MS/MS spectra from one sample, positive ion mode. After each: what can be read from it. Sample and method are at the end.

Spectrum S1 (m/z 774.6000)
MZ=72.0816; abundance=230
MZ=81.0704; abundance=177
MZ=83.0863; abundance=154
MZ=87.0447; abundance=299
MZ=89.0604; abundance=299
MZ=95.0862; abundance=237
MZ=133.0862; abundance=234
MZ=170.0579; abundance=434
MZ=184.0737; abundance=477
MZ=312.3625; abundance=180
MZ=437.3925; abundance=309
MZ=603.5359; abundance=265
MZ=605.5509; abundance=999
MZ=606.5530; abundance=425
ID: By mass alone: 133.0862 C6H13O3+, 95.0862 C7H11+, 89.0604 C4H9O2+, 87.0447 C4H7O2+, 83.0863 C6H11+, 81.0704 C6H9+, 72.0816 C4H10N+. Possible markers: 133.0862 (polyethylene glycol unit), 89.0604 (polyethylene glycol unit). No formula scored well. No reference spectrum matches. RT 18.1 min.

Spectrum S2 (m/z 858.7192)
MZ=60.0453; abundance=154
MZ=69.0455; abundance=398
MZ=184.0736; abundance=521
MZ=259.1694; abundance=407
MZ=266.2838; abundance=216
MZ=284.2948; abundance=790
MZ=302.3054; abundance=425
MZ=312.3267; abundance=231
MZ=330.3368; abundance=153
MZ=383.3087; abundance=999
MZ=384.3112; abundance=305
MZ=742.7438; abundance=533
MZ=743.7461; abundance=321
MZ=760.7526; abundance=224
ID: By mass alone: 69.0455 C3H5N2+, 60.0453 C2H6NO+. No formula scored well. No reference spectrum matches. RT 16.9 min.

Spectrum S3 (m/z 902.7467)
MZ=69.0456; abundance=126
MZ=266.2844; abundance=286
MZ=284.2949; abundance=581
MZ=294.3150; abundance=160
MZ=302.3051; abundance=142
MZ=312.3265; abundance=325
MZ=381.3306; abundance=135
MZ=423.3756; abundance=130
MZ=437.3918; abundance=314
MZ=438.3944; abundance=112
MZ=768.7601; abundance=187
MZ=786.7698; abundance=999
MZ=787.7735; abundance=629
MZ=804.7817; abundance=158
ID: By mass alone: 69.0456 C3H5N2+. No formula scored well. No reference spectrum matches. RT 18.3 min.

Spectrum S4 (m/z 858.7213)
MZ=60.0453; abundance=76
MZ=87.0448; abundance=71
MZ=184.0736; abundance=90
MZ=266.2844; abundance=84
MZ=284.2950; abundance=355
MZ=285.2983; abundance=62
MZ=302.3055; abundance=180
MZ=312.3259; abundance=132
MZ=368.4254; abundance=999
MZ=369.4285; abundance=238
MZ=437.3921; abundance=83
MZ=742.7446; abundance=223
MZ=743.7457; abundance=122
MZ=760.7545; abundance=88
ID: By mass alone: 87.0448 C4H7O2+, 60.0453 C2H6NO+. No formula scored well. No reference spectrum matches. RT 18.5 min.

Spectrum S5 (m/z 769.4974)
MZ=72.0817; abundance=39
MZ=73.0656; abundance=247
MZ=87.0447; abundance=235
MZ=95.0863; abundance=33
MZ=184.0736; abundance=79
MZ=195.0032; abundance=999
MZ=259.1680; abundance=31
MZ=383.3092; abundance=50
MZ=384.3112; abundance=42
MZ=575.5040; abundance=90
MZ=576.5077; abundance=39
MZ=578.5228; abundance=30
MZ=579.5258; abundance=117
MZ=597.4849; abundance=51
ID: By mass alone: 87.0447 C4H7O2+, 73.0656 C4H9O+. No formula scored well. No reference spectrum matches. RT 17.0 min.

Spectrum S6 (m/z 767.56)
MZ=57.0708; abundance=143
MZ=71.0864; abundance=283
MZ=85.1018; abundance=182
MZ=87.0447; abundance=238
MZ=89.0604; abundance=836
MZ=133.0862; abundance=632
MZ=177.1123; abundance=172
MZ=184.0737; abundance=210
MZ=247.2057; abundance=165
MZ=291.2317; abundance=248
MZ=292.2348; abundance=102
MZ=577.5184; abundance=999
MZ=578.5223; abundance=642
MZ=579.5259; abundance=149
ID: By mass alone: 133.0862 C6H13O3+, 89.0604 C4H9O2+, 87.0447 C4H7O2+, 85.1018 C6H13+, 71.0864 C5H11+. Possible markers: 133.0862 (polyethylene glycol unit), 89.0604 (polyethylene glycol unit). No formula scored well. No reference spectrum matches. RT 17.9 min.

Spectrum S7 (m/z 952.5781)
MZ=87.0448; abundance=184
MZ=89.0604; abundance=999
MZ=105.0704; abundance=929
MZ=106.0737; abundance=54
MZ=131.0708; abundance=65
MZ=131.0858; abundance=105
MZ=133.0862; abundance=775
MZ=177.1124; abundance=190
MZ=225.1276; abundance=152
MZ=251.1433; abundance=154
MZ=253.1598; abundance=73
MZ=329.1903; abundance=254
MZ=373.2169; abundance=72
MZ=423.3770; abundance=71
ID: By mass alone: 133.0862 C6H13O3+, 131.0858 C10H11+, 131.0708 C6H11O3+, 105.0704 C8H9+, 89.0604 C4H9O2+, 87.0448 C4H7O2+. Possible markers: 133.0862 (polyethylene glycol unit), 89.0604 (polyethylene glycol unit). No formula scored well. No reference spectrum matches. RT 18.4 min.

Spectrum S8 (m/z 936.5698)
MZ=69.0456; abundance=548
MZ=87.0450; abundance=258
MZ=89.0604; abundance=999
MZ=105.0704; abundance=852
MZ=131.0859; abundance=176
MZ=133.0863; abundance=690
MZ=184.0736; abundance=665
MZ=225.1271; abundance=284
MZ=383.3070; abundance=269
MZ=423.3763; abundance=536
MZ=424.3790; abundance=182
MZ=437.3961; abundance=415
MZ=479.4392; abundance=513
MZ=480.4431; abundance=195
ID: By mass alone: 133.0863 C6H13O3+, 131.0859 C10H11+, 105.0704 C8H9+, 89.0604 C4H9O2+, 87.0450 C4H7O2+, 69.0456 C3H5N2+. Possible markers: 133.0863 (polyethylene glycol unit), 89.0604 (polyethylene glycol unit). No formula scored well. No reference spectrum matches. RT 17.3 min.

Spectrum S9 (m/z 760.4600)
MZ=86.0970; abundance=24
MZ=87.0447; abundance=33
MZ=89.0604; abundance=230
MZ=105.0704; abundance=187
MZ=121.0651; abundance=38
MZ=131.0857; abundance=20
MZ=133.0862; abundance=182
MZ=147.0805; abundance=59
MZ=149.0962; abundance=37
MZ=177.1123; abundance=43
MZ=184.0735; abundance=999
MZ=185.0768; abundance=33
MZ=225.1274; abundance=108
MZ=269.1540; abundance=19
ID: By mass alone: 133.0862 C6H13O3+, 105.0704 C8H9+, 89.0604 C4H9O2+. Possible markers: 133.0862 (polyethylene glycol unit), 89.0604 (polyethylene glycol unit). No formula scored well. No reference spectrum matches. RT 16.8 min.

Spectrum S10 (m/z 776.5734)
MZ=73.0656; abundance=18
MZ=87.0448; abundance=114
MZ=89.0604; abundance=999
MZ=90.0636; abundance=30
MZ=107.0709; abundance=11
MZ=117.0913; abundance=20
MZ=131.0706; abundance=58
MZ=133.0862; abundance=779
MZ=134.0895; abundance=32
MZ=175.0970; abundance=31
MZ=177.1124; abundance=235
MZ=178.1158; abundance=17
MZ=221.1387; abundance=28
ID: By mass alone: 133.0862 C6H13O3+, 131.0706 C6H11O3+, 89.0604 C4H9O2+, 87.0448 C4H7O2+. Possible markers: 133.0862 (polyethylene glycol unit), 89.0604 (polyethylene glycol unit). No formula scored well. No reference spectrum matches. RT 18.4 min.

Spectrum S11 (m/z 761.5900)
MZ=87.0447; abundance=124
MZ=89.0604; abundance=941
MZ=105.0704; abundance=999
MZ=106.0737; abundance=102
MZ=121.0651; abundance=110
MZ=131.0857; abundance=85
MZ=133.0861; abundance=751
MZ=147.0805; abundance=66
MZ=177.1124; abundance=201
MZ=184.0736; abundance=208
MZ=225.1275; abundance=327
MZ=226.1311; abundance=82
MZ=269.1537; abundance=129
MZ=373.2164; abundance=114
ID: By mass alone: 133.0861 C6H13O3+, 131.0857 C10H11+, 121.0651 C8H9O+, 105.0704 C8H9+, 89.0604 C4H9O2+, 87.0447 C4H7O2+. Possible markers: 133.0861 (polyethylene glycol unit), 89.0604 (polyethylene glycol unit). No formula scored well. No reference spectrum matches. RT 17.0 min.

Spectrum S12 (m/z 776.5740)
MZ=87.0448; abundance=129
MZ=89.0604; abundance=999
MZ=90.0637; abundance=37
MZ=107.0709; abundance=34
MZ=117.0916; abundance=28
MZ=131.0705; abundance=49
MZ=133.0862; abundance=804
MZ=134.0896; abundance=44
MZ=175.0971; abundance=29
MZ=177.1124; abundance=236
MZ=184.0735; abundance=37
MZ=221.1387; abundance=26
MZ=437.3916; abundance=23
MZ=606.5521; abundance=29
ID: By mass alone: 133.0862 C6H13O3+, 89.0604 C4H9O2+, 87.0448 C4H7O2+. Possible markers: 133.0862 (polyethylene glycol unit), 89.0604 (polyethylene glycol unit). No formula scored well. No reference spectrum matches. RT 18.0 min.

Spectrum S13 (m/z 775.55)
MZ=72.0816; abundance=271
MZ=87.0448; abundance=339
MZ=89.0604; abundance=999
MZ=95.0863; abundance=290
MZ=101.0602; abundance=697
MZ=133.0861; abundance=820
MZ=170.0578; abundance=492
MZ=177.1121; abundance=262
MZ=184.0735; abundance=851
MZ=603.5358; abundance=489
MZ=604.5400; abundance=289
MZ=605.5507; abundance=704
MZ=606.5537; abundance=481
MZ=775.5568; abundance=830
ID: By mass alone: 133.0861 C6H13O3+, 101.0602 C5H9O2+, 95.0863 C7H11+, 89.0604 C4H9O2+, 87.0448 C4H7O2+, 72.0816 C4H10N+. Possible markers: 133.0861 (polyethylene glycol unit), 89.0604 (polyethylene glycol unit). No formula scored well. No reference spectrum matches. RT 17.6 min.

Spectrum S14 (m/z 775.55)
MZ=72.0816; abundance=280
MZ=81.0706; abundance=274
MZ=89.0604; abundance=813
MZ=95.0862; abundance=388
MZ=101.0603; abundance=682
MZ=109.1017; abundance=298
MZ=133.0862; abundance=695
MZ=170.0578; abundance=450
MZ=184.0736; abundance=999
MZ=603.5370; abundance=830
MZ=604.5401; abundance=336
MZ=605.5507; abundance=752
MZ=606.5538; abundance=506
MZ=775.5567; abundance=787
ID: By mass alone: 133.0862 C6H13O3+, 109.1017 C8H13+, 101.0603 C5H9O2+, 95.0862 C7H11+, 89.0604 C4H9O2+, 81.0706 C6H9+, 72.0816 C4H10N+. Possible markers: 133.0862 (polyethylene glycol unit), 89.0604 (polyethylene glycol unit). No formula scored well. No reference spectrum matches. RT 17.2 min.

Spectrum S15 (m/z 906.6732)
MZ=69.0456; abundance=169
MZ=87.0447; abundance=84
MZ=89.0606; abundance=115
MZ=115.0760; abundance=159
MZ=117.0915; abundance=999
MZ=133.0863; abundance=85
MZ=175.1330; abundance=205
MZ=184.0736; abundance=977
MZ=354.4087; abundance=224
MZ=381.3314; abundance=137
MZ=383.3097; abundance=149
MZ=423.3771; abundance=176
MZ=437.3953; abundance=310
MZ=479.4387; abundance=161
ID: By mass alone: 133.0863 C6H13O3+, 117.0915 C6H13O2+, 115.0760 C6H11O2+, 89.0606 C4H9O2+, 87.0447 C4H7O2+, 69.0456 C3H5N2+. No formula scored well. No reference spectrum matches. RT 17.3 min.

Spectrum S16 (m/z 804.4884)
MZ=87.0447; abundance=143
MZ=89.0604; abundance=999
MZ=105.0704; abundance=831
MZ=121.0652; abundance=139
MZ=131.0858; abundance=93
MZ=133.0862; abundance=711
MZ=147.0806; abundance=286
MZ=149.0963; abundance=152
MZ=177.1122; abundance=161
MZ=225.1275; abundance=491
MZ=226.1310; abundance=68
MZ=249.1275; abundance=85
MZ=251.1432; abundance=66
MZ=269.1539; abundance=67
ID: By mass alone: 133.0862 C6H13O3+, 131.0858 C10H11+, 121.0652 C8H9O+, 105.0704 C8H9+, 89.0604 C4H9O2+, 87.0447 C4H7O2+. Possible markers: 133.0862 (polyethylene glycol unit), 89.0604 (polyethylene glycol unit). No formula scored well. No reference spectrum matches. RT 16.7 min.

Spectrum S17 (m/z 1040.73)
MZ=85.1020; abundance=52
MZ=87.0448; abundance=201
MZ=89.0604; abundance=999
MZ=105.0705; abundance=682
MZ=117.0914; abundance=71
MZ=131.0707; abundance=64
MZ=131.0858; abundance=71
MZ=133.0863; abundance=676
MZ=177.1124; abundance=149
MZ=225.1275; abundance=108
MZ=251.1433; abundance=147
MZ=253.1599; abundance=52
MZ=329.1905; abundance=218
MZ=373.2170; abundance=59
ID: By mass alone: 133.0863 C6H13O3+, 131.0858 C10H11+, 131.0707 C6H11O3+, 117.0914 C6H13O2+, 105.0705 C8H9+, 89.0604 C4H9O2+, 87.0448 C4H7O2+, 85.1020 C6H13+. Possible markers: 133.0863 (polyethylene glycol unit), 89.0604 (polyethylene glycol unit). No formula scored well. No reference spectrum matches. RT 18.5 min.

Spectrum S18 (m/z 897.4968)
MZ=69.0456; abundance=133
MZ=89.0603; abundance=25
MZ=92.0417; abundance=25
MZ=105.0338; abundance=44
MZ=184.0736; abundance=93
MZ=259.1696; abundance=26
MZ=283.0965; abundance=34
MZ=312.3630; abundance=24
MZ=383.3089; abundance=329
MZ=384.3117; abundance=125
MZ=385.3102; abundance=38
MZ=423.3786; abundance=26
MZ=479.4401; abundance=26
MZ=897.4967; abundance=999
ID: By mass alone: 89.0603 C4H9O2+, 69.0456 C3H5N2+. No formula scored well. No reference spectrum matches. RT 17.0 min.

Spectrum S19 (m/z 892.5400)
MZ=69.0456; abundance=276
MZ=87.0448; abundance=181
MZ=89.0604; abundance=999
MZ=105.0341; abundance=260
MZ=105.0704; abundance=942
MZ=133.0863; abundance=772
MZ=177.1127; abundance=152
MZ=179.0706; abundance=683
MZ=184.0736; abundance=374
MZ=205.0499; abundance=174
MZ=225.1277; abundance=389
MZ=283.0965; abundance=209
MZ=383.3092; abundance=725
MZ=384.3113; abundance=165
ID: By mass alone: 133.0863 C6H13O3+, 105.0704 C8H9+, 89.0604 C4H9O2+, 87.0448 C4H7O2+, 69.0456 C3H5N2+. Possible markers: 133.0863 (polyethylene glycol unit), 89.0604 (polyethylene glycol unit). No formula scored well. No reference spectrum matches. RT 17.1 min.

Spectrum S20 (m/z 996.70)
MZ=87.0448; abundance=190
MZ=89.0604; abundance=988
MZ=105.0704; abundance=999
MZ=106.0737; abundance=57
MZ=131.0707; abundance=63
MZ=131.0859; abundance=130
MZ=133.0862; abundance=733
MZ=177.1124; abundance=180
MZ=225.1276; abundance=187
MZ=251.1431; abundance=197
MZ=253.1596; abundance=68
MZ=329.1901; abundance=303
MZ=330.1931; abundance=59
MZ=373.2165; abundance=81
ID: By mass alone: 133.0862 C6H13O3+, 131.0859 C10H11+, 131.0707 C6H11O3+, 105.0704 C8H9+, 89.0604 C4H9O2+, 87.0448 C4H7O2+. Possible markers: 133.0862 (polyethylene glycol unit), 89.0604 (polyethylene glycol unit). No formula scored well. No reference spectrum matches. RT 18.5 min.

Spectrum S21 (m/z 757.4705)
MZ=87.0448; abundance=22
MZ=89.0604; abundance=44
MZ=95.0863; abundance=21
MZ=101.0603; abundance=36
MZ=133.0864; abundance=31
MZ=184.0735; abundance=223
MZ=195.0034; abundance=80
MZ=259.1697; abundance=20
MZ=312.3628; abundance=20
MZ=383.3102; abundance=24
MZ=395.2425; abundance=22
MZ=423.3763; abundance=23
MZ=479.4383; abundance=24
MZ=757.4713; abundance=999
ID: By mass alone: 133.0864 C6H13O3+, 101.0603 C5H9O2+, 95.0863 C7H11+, 89.0604 C4H9O2+, 87.0448 C4H7O2+. Possible markers: 89.0604 (polyethylene glycol unit). No formula scored well. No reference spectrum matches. RT 16.7 min.

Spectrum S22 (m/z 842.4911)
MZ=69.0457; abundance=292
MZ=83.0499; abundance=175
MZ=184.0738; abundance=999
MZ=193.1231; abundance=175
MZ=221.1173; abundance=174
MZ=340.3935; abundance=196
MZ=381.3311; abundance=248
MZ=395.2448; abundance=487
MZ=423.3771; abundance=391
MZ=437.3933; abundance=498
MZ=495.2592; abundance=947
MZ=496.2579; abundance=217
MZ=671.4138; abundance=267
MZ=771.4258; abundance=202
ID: By mass alone: 83.0499 C5H7O+. No formula scored well. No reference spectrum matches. RT 17.4 min.

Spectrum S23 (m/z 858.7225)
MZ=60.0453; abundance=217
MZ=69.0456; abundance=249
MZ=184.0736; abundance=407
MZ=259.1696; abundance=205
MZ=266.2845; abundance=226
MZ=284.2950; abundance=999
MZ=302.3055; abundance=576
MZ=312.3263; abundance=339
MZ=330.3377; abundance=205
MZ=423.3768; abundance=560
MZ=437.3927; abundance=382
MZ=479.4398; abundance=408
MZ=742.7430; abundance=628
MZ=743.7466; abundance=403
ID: By mass alone: 69.0456 C3H5N2+, 60.0453 C2H6NO+. No formula scored well. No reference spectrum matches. RT 17.7 min.

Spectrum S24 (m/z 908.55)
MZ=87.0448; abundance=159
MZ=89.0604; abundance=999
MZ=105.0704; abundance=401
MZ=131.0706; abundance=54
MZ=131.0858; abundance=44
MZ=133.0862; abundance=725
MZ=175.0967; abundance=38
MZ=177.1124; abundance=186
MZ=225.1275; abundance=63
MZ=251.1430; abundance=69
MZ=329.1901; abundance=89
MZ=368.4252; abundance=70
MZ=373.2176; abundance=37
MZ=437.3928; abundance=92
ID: By mass alone: 133.0862 C6H13O3+, 131.0706 C6H11O3+, 105.0704 C8H9+, 89.0604 C4H9O2+, 87.0448 C4H7O2+. Possible markers: 133.0862 (polyethylene glycol unit), 89.0604 (polyethylene glycol unit). No formula scored well. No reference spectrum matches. RT 18.5 min.

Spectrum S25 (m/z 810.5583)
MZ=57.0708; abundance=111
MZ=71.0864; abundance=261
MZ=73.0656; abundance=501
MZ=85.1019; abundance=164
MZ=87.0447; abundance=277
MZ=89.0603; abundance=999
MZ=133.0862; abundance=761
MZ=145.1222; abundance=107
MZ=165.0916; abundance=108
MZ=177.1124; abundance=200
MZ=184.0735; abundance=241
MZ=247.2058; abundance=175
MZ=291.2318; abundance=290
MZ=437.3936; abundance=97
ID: By mass alone: 133.0862 C6H13O3+, 89.0603 C4H9O2+, 87.0447 C4H7O2+, 85.1019 C6H13+, 73.0656 C4H9O+, 71.0864 C5H11+. Possible markers: 133.0862 (polyethylene glycol unit), 89.0603 (polyethylene glycol unit). No formula scored well. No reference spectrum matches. RT 18.0 min.

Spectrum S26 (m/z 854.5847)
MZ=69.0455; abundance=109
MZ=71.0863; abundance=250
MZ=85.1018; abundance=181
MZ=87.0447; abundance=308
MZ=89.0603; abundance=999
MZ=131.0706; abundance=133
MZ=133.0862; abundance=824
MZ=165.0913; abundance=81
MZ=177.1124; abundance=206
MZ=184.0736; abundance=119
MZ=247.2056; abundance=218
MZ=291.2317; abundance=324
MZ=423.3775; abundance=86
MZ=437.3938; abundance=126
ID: By mass alone: 133.0862 C6H13O3+, 131.0706 C6H11O3+, 89.0603 C4H9O2+, 87.0447 C4H7O2+, 85.1018 C6H13+, 71.0863 C5H11+, 69.0455 C3H5N2+. Possible markers: 133.0862 (polyethylene glycol unit), 89.0603 (polyethylene glycol unit). No formula scored well. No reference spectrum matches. RT 17.9 min.

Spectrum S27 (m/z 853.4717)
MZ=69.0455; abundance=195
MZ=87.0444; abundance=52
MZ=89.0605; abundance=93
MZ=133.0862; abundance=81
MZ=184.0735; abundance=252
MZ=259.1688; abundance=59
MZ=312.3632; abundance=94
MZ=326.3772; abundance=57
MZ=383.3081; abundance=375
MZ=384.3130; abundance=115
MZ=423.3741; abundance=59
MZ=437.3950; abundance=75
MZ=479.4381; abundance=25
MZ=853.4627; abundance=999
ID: By mass alone: 133.0862 C6H13O3+, 89.0605 C4H9O2+, 87.0444 C4H7O2+, 69.0455 C3H5N2+. Possible markers: 133.0862 (polyethylene glycol unit), 89.0605 (polyethylene glycol unit). No formula scored well. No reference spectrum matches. RT 17.1 min.

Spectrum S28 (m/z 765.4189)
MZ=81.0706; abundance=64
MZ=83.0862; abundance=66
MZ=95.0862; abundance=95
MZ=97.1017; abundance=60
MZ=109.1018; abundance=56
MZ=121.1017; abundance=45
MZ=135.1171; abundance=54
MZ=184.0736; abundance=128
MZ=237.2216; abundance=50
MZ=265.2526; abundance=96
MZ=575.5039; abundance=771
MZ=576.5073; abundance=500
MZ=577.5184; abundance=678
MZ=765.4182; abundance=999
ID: By mass alone: 135.1171 C10H15+, 121.1017 C9H13+, 109.1018 C8H13+, 97.1017 C7H13+, 95.0862 C7H11+, 83.0862 C6H11+, 81.0706 C6H9+. No formula scored well. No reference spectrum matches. RT 17.1 min.

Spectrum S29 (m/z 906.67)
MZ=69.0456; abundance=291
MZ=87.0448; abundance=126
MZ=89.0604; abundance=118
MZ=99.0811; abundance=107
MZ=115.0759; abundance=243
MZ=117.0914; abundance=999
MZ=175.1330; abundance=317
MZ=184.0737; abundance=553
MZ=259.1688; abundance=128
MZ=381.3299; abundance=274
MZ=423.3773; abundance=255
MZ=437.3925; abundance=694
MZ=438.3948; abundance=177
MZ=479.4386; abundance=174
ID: By mass alone: 117.0914 C6H13O2+, 115.0759 C6H11O2+, 99.0811 C6H11O+, 89.0604 C4H9O2+, 87.0448 C4H7O2+, 69.0456 C3H5N2+. No formula scored well. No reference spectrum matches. RT 18.0 min.

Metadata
Organism or sample type: Nostoc punctiforme
Instrument: Q Exactive
Preparation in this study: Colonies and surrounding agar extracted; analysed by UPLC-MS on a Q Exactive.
Strain: ATCC 29133 (PCC 73102)
Genotype: pks2 knockout
Data set: Nostoc punctiforme ATCC 29133
